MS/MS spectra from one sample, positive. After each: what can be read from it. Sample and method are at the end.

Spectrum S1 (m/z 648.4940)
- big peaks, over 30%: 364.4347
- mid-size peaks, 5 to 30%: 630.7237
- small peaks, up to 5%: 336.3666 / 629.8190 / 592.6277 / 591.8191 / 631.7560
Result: Composition C35H71NO7P+; not identified further. This scan alone may not settle the call. RT = 55.2 min

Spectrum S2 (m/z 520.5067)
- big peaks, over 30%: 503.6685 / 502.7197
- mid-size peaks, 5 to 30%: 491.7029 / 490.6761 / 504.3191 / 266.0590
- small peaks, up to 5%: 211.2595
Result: Reads as inorganic or metal-containing ion. Confidence 0.65. RT = 56.6 min

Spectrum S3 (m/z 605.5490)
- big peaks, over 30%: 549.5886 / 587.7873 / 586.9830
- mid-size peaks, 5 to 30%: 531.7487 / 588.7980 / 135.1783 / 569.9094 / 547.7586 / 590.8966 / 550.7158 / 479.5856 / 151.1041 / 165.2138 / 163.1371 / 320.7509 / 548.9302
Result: Reads as inorganic or metal-containing ion. Confidence 0.65. RT = 55.5 min

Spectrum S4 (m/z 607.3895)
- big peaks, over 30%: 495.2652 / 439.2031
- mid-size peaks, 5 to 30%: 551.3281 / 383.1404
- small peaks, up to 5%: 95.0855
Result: C38H56O4P+; most likely C38H55O4P as [M+H]+. No structure assigned. Class: Organic phosphoric acids and derivatives. Confidence 0.88. RT = 56.0 min.
Chance of each structure for C38H55O4P [M+H]+: CC(C)(C)c1ccc(OP(=O)(Oc2ccc(C(C)(C)C)cc2C(C)(C)C)Oc2ccc(C(C)(C)C)cc2C(C)(C)C)cc1 (in silico) 16%; (2-tert-butylphenyl) bis(2,4-ditert-butylphenyl) phosphate, CC(C)(C)c1ccc(OP(=O)(Oc2ccccc2C(C)(C)C)Oc2ccc(C(C)(C)C)cc2C(C)(C)C)c(C(C)(C)C)c1 4%; something else 80%
Peak assignments: 551.3281 C34H48O4P+; 495.2652 C30H40O4P+; 439.2031 C26H32O4P+; 383.1404 C22H24O4P+

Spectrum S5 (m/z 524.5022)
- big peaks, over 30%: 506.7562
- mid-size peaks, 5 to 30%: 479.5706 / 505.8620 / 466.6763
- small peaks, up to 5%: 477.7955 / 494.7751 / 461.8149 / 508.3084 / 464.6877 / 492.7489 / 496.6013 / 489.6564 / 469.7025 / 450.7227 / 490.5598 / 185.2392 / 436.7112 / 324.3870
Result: Reads as inorganic or metal-containing ion. Confidence 0.65. RT = 55.2 min

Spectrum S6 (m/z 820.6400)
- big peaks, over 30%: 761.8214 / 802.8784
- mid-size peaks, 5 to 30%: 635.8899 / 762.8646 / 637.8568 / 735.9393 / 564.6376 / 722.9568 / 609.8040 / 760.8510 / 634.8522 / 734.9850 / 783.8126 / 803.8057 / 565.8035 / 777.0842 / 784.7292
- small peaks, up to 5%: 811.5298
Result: Ion formula probably C45H91NO9P+. This scan alone may not settle the call. Some main peaks are unassigned, so the spectrum may be mixed. RT = 56.0 min

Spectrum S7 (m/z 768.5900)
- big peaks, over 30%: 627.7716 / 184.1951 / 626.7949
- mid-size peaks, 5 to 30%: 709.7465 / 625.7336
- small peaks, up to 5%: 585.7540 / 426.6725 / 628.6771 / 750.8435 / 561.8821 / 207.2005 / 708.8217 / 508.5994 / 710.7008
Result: Ion formula probably C44H83NO7P+. Some main peaks are unassigned, so the spectrum may be mixed. RT = 55.4 min

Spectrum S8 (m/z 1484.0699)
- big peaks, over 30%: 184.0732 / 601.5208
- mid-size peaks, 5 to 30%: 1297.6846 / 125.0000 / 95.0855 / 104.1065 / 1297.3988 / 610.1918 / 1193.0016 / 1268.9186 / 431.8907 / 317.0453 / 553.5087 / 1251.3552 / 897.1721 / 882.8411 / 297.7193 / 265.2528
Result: Small ions: 104.1065 C5H14NO+, 95.0855 C7H11+. RT = 55.3 min

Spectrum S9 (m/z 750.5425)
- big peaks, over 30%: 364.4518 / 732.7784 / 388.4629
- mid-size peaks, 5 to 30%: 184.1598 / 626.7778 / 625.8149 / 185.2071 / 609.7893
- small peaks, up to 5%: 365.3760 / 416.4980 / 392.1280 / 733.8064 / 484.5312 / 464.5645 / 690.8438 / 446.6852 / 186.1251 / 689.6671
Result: Ion formula probably C43H77NO7P+. Some main peaks are unassigned, so the spectrum may be mixed. RT = 56.4 min

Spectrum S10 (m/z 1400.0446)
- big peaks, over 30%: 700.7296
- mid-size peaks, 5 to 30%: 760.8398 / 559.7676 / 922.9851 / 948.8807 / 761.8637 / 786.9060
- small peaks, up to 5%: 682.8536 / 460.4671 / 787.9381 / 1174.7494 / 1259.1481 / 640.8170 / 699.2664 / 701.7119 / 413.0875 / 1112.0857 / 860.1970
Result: Ion formula probably C78H149N2O14P2+. This ion alone may not settle the call. Some main peaks are unassigned, so the spectrum may be mixed. RT = 56.6 min

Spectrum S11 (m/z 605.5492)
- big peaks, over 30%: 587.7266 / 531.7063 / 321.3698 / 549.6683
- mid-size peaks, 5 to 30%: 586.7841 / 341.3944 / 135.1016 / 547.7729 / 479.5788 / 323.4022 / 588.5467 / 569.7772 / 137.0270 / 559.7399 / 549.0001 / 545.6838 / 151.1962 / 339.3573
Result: Composition C39H73O4+; not identified further. This scan alone may not settle the call. RT = 56.7 min

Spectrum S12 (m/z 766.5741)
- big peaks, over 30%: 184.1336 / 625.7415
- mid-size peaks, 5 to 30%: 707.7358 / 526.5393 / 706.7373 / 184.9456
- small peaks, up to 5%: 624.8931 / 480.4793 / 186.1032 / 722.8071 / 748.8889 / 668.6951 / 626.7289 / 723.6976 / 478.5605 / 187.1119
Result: Probably PC 36:3, C44H82NO8P, as [M+H-H2O]+. RT = 55.9 min

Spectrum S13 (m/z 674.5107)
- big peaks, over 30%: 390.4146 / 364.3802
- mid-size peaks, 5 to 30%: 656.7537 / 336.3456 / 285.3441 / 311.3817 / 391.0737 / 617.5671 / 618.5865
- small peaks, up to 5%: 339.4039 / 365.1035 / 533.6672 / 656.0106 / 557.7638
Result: Ion formula probably C37H73NO7P+. Some main peaks are unassigned, so the spectrum may be mixed. RT = 55.5 min

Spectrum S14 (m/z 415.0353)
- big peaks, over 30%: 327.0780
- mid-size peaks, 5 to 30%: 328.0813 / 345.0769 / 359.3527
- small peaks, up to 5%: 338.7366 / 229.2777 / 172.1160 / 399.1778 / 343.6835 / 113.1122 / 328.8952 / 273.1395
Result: Reads as inorganic or metal-containing ion. This scan alone may not settle the call. Confidence 0.75. RT = 56.2 min

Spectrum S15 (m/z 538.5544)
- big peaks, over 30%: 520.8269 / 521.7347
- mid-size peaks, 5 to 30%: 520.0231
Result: Ion formula probably C35H72NO2+. RT = 55.3 min

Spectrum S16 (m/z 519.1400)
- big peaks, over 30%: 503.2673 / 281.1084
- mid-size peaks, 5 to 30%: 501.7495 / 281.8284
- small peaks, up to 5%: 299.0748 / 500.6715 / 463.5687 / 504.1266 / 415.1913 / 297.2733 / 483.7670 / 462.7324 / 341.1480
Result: Reads as siloxane background ion. This scan alone may not settle the call. Confidence 0.89. RT = 56.3 min

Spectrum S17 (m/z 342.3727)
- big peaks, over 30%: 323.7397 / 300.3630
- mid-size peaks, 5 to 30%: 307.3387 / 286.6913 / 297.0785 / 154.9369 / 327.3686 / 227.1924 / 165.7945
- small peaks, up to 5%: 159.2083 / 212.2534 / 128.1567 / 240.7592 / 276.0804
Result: Composition C22H48NO+; not identified further. This scan alone may not settle the call. Some main peaks are unassigned, so the spectrum may be mixed. RT = 55.6 min

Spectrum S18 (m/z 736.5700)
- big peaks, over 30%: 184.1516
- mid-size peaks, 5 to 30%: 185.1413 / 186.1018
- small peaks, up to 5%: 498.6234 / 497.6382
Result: Ion formula probably C43H78NO8+. Some main peaks are unassigned, so the spectrum may be mixed. RT = 55.9 min

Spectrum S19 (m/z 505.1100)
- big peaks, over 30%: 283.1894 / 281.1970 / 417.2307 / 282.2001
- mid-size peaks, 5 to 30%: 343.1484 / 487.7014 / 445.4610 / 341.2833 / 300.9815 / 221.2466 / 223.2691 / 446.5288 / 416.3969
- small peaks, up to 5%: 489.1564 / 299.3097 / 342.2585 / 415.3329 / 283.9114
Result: Reads as siloxane background ion. This scan alone may not settle the call. Confidence 0.93. RT = 56.2 min

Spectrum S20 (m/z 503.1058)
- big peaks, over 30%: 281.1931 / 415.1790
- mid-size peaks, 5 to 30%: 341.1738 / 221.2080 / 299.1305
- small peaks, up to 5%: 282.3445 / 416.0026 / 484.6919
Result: Reads as siloxane background ion. This scan alone may not settle the call. Confidence 0.93. RT = 56.1 min

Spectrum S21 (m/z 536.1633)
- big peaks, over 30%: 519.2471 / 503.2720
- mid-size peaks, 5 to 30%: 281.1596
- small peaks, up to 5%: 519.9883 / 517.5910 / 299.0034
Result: Reads as siloxane background ion. This scan alone may not settle the call. Confidence 0.93. RT = 56.1 min

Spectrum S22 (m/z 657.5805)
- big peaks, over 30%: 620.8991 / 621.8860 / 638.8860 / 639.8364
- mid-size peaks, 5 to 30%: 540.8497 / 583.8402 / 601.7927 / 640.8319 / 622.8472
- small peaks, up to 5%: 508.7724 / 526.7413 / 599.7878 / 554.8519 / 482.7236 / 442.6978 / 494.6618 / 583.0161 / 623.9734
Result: Reads as inorganic or metal-containing ion. Confidence 0.65. RT = 55.2 min

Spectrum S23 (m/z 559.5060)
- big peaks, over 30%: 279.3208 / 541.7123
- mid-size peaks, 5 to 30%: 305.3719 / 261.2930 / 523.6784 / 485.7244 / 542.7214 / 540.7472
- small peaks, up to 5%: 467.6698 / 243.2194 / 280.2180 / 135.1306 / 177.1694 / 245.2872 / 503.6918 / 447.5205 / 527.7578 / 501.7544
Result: Ion formula probably C37H67O3+. This ion alone may not settle the call. Some main peaks are unassigned, so the spectrum may be mixed. RT = 56.6 min

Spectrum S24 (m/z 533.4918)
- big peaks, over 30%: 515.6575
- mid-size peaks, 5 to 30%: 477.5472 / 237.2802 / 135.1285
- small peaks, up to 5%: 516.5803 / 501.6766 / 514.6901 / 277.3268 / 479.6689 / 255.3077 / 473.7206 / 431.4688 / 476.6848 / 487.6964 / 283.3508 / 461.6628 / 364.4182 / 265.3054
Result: Composition C35H65O3+; not identified further. This scan alone may not settle the call. Some main peaks are unassigned, so the spectrum may be mixed. RT = 55.7 min

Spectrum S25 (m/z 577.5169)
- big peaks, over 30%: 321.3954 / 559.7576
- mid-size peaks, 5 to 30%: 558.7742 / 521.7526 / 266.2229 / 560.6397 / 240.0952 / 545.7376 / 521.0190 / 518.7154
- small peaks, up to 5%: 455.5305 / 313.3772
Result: Composition C37H69O4+; not identified further. This scan alone may not settle the call. RT = 56.6 min

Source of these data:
Organism: Homo sapiens
Acquired on: LTQ Orbitrap Velos
Treatment: icMERS-CoV infection
Material: primary human airway epithelial cells
Method: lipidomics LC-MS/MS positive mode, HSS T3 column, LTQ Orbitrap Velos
Time: 24 h
Project: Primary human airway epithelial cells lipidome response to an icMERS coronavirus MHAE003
